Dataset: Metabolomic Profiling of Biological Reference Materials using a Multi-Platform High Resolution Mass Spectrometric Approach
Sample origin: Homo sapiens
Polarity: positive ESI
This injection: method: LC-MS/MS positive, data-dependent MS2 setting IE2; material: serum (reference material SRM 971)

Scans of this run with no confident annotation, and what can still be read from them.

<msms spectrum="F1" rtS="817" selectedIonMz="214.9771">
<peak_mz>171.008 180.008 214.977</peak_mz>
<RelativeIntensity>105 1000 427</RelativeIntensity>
<ann>"" "C8H5ClN2O+•" "C8H5Cl2N2O+ (precursor)"</ann>
</msms>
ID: Ion C8H5Cl2N2O+, likely [M+H]+ of C8H4Cl2N2O; structure open. (p = 0.71).
Candidates for C8H4Cl2N2O [M+H]+, with the chance of each: 6,8-dichloro-8H-quinazolin-4-one, O=C1N=CN=C2C1=CC(Cl)=CC2Cl: 0.05; 6,8-dichloro-8H-1,7-naphthyridin-4-one, O=C1C=CN=C2C1=CC(Cl)=NC2Cl: 0.04; 5,7-dichloro-4aH-quinazolin-4-one, O=C1N=CN=C2C=C(Cl)C=C(Cl)C12: 0.03; something else: 0.88

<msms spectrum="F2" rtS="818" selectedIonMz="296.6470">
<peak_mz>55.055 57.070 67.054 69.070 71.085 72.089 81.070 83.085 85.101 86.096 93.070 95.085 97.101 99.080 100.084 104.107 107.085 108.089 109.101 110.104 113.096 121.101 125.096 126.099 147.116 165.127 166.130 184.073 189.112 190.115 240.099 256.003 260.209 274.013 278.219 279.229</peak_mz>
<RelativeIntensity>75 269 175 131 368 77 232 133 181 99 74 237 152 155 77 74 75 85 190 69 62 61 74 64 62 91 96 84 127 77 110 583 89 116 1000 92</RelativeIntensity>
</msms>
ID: By mass alone: 95.085 C7H11+, 93.070 C7H9+, 86.096 C5H12N+, 85.101 C6H13+, 83.085 C6H11+, 81.070 C6H9+, 71.085 C5H11+, 69.070 C5H9+, 67.054 C5H7+, 57.070 C4H9+, 55.055 C4H7+.

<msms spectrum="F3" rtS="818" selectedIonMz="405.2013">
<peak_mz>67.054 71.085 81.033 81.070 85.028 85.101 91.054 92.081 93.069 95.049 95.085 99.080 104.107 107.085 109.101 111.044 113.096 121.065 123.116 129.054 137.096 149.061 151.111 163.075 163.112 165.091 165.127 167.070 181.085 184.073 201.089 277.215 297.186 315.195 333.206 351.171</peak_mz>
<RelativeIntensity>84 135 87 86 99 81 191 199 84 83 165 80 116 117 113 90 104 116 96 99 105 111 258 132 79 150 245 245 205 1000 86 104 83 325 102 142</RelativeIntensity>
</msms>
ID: Losses from the precursor: 3 H2O to 351.171. Candidate ion formulas, none certain: C21H29N2O6+, score 0.63. Assuming C21H29N2O6+: fragment formulas: 351.171 C21H23N2O3+, 333.206 C20H29O4+, 315.195 C20H27O3+, 277.215 C18H29O2+, 181.085 C10H13O3+, 167.070 C9H11O3+, 165.127 C11H17O+, 165.091 C10H13O2+, 163.112 C11H15O+, 163.075 C10H11O2+, 151.111 C10H15O+, 137.096 C9H13O+, 129.054 C6H9O3+, 123.116 C9H15+, 121.065 C8H9O+, 113.096 C7H13O+, 111.044 C6H7O2+, 109.101 C8H13+, 107.085 C8H11+, 104.107 C5H14NO+, 99.080 C6H11O+, 95.085 C7H11+, 95.049 C6H7O+, 93.069 C7H9+, 91.054 C7H7+, 85.101 C6H13+, 85.028 C4H5O2+, 81.070 C6H9+, 81.033 C5H5O+, 71.085 C5H11+, 67.054 C5H7+.

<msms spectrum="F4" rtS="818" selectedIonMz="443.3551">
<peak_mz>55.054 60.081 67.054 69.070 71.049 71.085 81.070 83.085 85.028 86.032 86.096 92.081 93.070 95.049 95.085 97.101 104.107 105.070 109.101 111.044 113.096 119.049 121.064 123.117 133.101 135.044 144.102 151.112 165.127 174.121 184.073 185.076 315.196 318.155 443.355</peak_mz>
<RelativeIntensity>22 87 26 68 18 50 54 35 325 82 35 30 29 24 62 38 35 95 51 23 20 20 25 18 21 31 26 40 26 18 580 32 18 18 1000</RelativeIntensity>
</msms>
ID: By mass alone: 151.112 C10H15O+, 109.101 C8H13+, 105.070 C8H9+, 104.107 C5H14NO+, 97.101 C7H13+, 95.085 C7H11+, 93.070 C7H9+, 86.096 C5H12N+, 85.028 C4H5O2+, 83.085 C6H11+, 81.070 C6H9+, 71.085 C5H11+, 69.070 C5H9+, 60.081 C3H10N+.

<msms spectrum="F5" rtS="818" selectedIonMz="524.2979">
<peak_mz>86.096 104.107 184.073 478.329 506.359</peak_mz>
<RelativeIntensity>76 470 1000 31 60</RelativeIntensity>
<ann>"C5H12N+" "C5H14NO+" "C5H15NO4P+" "" ""</ann>
</msms>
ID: Likely the lipid LPS 18:1 (C24H46NO9P, [M+H]+). This scan alone may not settle the call. (p = 0.84)

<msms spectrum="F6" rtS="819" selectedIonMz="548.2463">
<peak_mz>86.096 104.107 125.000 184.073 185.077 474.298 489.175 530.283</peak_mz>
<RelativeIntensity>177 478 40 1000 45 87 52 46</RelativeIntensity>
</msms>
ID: By mass alone: 104.107 C5H14NO+, 86.096 C5H12N+.

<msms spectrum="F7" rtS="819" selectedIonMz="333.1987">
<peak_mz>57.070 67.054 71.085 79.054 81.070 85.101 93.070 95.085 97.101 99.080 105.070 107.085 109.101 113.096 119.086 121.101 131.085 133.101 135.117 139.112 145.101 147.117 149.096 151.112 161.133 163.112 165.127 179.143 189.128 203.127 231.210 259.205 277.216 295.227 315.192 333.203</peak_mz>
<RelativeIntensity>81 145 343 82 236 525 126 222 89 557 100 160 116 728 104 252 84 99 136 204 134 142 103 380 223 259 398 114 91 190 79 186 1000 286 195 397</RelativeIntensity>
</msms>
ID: By mass alone: 165.127 C11H17O+, 163.112 C11H15O+, 161.133 C12H17+, 151.112 C10H15O+, 149.096 C10H13O+, 147.117 C11H15+, 145.101 C11H13+, 139.112 C9H15O+, 135.117 C10H15+, 133.101 C10H13+, 131.085 C10H11+, 121.101 C9H13+, 119.086 C9H11+, 113.096 C7H13O+, 109.101 C8H13+, 107.085 C8H11+, 105.070 C8H9+, 99.080 C6H11O+, 97.101 C7H13+, 95.085 C7H11+, 93.070 C7H9+, 85.101 C6H13+, 81.070 C6H9+, 79.054 C6H7+, 71.085 C5H11+, 67.054 C5H7+, 57.070 C4H9+.

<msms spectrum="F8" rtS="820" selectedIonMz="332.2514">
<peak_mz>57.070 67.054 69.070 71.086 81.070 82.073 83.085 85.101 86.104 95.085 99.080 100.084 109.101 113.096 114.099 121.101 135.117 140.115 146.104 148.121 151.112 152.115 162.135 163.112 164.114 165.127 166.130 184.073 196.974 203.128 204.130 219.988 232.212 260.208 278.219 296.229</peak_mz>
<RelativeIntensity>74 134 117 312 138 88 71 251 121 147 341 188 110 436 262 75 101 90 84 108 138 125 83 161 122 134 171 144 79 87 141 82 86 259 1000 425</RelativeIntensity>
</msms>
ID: Losses from the precursor: 3 H2O to 278.219. By mass alone: 121.101 C9H13+, 113.096 C7H13O+, 109.101 C8H13+, 99.080 C6H11O+, 95.085 C7H11+, 85.101 C6H13+, 83.085 C6H11+, 81.070 C6H9+, 71.086 C5H11+, 69.070 C5H9+, 67.054 C5H7+, 57.070 C4H9+.

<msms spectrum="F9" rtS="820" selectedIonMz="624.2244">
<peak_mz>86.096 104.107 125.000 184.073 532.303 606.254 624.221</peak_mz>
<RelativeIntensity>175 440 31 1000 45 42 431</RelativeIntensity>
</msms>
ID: By mass alone: 104.107 C5H14NO+, 86.096 C5H12N+.

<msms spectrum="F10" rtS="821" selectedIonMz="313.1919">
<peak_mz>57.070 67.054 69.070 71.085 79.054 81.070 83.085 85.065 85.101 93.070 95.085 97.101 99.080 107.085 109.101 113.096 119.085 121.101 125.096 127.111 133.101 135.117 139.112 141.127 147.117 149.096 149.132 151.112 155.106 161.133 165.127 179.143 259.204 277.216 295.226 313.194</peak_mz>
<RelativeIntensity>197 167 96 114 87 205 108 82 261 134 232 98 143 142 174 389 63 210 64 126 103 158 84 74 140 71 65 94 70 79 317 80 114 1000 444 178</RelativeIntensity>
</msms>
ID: Losses from the precursor: HCl to 277.216. By mass alone: 165.127 C11H17O+, 161.133 C12H17+, 155.106 C9H15O2+, 151.112 C10H15O+, 149.132 C11H17+, 149.096 C10H13O+, 147.117 C11H15+, 141.127 C9H17O+, 139.112 C9H15O+, 135.117 C10H15+, 133.101 C10H13+, 127.111 C8H15O+, 125.096 C8H13O+, 121.101 C9H13+, 119.085 C9H11+, 113.096 C7H13O+, 109.101 C8H13+, 107.085 C8H11+, 99.080 C6H11O+, 97.101 C7H13+, 95.085 C7H11+, 93.070 C7H9+, 85.101 C6H13+, 85.065 C5H9O+, 83.085 C6H11+, 81.070 C6H9+, 79.054 C6H7+, 71.085 C5H11+, 69.070 C5H9+, 67.054 C5H7+, 57.070 C4H9+.

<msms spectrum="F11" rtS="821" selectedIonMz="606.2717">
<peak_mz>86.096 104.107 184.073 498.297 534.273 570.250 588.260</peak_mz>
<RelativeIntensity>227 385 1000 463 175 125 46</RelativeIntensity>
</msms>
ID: Losses from the precursor: 2 H2O to 570.250. By mass alone: 104.107 C5H14NO+, 86.096 C5H12N+.

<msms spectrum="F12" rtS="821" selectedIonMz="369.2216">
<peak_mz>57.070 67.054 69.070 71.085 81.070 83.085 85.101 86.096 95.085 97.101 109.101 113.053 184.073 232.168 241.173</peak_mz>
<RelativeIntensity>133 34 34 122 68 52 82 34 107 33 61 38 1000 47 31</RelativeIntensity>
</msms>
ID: By mass alone: 109.101 C8H13+, 95.085 C7H11+, 85.101 C6H13+, 83.085 C6H11+, 81.070 C6H9+, 71.085 C5H11+, 57.070 C4H9+.

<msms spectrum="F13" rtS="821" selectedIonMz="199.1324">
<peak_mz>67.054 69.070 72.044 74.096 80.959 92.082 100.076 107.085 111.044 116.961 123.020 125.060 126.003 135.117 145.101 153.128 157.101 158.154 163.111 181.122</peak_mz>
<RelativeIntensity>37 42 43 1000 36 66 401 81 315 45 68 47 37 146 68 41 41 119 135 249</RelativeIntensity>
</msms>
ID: Tentative composition C11H19O3+.

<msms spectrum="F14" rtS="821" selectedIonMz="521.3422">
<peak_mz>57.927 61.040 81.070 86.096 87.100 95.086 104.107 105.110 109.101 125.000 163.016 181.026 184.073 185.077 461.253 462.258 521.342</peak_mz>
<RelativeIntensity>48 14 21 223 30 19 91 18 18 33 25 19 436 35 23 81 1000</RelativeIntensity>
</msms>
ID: Tentative composition C26H51NO7P+. The selected precursor is its M+1 isotope peak. (p = 0.58)

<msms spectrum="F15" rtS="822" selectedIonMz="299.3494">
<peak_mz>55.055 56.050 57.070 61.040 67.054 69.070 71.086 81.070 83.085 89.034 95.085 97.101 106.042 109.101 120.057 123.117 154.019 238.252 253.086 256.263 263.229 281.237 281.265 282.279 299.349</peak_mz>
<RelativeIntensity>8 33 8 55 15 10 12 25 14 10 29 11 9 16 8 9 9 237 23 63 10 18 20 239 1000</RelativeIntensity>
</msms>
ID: By mass alone: 95.085 C7H11+, 83.085 C6H11+, 81.070 C6H9+, 71.086 C5H11+, 67.054 C5H7+, 56.050 C3H6N+.

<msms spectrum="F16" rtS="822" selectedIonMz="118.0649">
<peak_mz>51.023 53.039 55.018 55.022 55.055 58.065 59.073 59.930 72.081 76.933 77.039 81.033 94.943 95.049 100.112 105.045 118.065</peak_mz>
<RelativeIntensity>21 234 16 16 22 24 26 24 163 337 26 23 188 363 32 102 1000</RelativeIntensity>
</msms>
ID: The ion is C8H8N+.
